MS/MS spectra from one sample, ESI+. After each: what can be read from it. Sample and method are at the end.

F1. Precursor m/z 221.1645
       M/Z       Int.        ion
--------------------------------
   86.0952         42  C5H12N+
   87.0952          3
  189.1293          2
  196.9834          2
  199.9985          2
  221.1631        100 C13H21N2O+ (precursor)
Assignment: Tentatively prilocaine, CCCNC(C)C(=O)Nc1ccccc1C (C13H20N2O, [M+H]+). Estimated probability 0.61. Retention 2.6 min.
Structure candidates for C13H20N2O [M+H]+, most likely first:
prilocaine, CCCNC(C)C(=O)Nc1ccccc1C (0.61)
none of these (0.39)

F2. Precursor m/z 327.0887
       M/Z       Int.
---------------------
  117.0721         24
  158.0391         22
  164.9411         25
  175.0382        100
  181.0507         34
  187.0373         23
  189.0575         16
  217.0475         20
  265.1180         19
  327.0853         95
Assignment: Tentative composition C18H15O6+. A better scan would help confirm this. Retention 2.8 min.

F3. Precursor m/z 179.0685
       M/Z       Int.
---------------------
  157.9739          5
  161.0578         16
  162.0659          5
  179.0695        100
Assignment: Tentative composition C10H11O3+. A better scan would help confirm this. Retention 3.2 min.

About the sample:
Species: Homo sapiens
Mass spectrometer: maXis
Preparation in this study: Skin swabs extracted and analysed by untargeted LC-MS/MS on a maXis QTOF instrument.
Material: skin swab
Clinical group: healthy
Study: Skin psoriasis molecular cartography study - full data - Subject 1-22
